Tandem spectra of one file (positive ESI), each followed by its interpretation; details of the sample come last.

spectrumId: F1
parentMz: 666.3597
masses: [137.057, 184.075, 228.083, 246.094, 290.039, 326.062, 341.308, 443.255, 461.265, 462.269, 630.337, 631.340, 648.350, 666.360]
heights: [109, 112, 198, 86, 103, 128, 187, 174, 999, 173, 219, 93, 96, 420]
ann: ["C6H10NaO2+", null, null, null, null, "C8H18NNaO9P+", "C24H39N+•", "C21H41NaO6P+", null, null, null, null, "C29H56NNaO11P+ (H2O lost)", "C29H58NNaO12P+ (precursor)"]
Result: C29H58NNaO12P+; most likely C29H58NO12P as [M+Na]+. No structure assigned. Retention 443 s.
Chance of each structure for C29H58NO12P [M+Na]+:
CCCCCCCCCCCCCCCCCC(=O)OCC(O)COP(=O)(O)OCCNCC1(O)OCC(O)C(O)C1O, p=0.43
CCCCCCCCCCCCCCCCCC(=O)OC(CO)COP(=O)(O)OCCNCC1(O)OCC(O)C(O)C1O, p=0.09
none of these, p=0.48

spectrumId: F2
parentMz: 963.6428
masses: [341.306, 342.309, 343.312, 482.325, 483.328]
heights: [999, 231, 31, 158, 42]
ann: ["C21H41O3+", null, null, "C23H49NO7P+", null]
Result: Ion formula probably C46H97N2O14P2+. Likely class: Glycerophospholipids. Retention 447 s.

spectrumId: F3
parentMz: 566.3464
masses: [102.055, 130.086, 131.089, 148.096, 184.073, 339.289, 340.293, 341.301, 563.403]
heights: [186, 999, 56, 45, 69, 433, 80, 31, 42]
ann: ["C4H8NO2+", "C6H12NO2+", null, "C6H14NO3+", "C5H15NO4P+", "C21H39O3+", null, null, null]
Result: Ion formula probably C27H53NO9P+. Retention 450 s.
Chance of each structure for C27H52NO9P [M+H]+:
CCCCCCCCC=CCCCCCCCC(=O)OCC(COCCC)OP(=O)(O)OCC(N)C(=O)O, p=0.34
none of these, p=0.66

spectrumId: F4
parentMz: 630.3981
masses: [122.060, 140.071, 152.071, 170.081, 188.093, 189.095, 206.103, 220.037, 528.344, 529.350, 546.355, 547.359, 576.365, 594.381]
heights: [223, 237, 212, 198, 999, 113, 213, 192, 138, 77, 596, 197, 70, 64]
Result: By mass alone: 152.071 C8H10NO2+, 140.071 C7H10NO2+. Retention 450 s.

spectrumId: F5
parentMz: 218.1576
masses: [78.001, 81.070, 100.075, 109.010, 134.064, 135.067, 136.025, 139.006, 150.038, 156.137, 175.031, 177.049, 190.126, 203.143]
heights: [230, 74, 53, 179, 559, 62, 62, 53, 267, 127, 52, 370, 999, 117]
ann: ["CH4NOS+", "C6H9+", "C5H10NO+", null, "C5H12NOS+ (C6H12 lost)", null, null, null, null, null, null, null, "C9H20NOS+ (C2H4 lost)", null]
Result: C11H24NOS+; most likely C11H23NOS as [M+H]+. No structure assigned. Retention 467 s.
Chance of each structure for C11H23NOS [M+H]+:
Butylate, CCSC(=O)N(CC(C)C)CC(C)C, p=0.32
none of these, p=0.68

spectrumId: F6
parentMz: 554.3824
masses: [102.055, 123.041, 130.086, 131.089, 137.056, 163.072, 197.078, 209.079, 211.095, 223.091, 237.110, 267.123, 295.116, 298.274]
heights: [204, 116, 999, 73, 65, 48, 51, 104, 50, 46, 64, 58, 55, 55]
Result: By mass alone: 130.086 C6H12NO2+, 102.055 C4H8NO2+. Retention 490 s.

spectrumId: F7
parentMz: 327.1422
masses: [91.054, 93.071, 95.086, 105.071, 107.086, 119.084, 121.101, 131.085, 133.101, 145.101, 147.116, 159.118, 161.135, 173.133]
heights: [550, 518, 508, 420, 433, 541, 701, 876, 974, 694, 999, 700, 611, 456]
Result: By mass alone: 173.133 C13H17+, 145.101 C11H13+, 133.101 C10H13+, 131.085 C10H11+, 121.101 C9H13+, 107.086 C8H11+, 95.086 C7H11+, 93.071 C7H9+, 91.054 C7H7+. Retention 501 s.

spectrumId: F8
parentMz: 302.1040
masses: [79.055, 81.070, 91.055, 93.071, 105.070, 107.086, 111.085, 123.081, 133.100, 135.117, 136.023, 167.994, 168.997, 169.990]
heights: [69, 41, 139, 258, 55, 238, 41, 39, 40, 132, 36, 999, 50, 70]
ann: ["C6H7+", "C6H9+", "C7H7+", "C7H9+", "C8H9+", "C8H11+", null, null, null, "C10H15+", null, "C7H6NS2+", null, null]
Result: Ion formula probably C17H20NS2+. Retention 522 s.

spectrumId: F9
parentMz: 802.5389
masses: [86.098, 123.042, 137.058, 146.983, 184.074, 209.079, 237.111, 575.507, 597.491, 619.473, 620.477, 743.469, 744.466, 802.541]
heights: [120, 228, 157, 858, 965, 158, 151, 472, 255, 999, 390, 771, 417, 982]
ann: [null, null, null, null, "C5H15NO4P+", null, null, null, null, null, null, "C43H68O8P+ (C3H9N lost)", null, "C46H77NO8P+ (precursor)"]
Result: Probably PC 38:8, C46H76NO8P, as [M+H]+. Retention 550 s.

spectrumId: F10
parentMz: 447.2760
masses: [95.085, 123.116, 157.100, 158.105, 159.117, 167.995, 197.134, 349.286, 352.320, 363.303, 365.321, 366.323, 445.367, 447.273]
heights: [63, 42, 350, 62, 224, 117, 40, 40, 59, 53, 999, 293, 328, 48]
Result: By mass alone: 159.117 C12H15+, 95.085 C7H11+. Retention 556 s.

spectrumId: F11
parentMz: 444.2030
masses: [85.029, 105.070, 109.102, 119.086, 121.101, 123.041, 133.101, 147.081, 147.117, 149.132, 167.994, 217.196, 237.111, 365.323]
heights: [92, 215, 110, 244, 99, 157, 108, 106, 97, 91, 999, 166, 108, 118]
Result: By mass alone: 149.132 C11H17+, 147.117 C11H15+, 133.101 C10H13+, 121.101 C9H13+, 119.086 C9H11+, 105.070 C8H9+, 85.029 C4H5O2+. Retention 559 s.

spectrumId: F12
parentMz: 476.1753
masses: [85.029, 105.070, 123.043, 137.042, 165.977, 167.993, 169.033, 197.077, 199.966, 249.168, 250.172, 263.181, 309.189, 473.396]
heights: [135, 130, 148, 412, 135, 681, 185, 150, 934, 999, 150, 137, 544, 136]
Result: By mass alone: 105.070 C8H9+, 85.029 C4H5O2+. Retention 567 s.

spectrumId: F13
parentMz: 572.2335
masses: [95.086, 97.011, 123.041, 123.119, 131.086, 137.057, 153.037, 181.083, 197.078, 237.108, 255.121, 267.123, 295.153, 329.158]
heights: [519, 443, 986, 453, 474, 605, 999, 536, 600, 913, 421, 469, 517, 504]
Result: By mass alone: 131.086 C10H11+, 95.086 C7H11+. Retention 574 s.

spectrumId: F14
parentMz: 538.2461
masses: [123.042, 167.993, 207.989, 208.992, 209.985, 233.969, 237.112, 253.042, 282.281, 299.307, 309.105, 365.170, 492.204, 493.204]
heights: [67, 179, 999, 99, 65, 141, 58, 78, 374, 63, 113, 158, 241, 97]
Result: Precursor loses C2H6O to 492.204. Retention 613 s.

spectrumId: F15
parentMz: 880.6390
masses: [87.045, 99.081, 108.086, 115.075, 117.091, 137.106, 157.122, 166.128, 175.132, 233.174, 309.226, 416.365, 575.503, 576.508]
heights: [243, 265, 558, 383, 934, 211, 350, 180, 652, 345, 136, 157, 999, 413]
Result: By mass alone: 157.122 C9H17O2+, 117.091 C6H13O2+. Retention 641 s.

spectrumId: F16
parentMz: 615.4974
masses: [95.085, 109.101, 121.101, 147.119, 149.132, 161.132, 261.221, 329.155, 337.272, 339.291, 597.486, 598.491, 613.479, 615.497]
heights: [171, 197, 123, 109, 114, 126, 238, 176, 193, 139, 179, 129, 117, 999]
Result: C39H67O5+; most likely C39H66O5 as [M+H]+. No structure assigned. Retention 660 s.

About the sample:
Source given for the study: food metagenome
MS platform: maXis
Extract: ethanol
Material: food and beverage
Method: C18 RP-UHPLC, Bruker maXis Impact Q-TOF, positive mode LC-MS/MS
Dataset: Global Foodomics dataset 3500
Tags: food
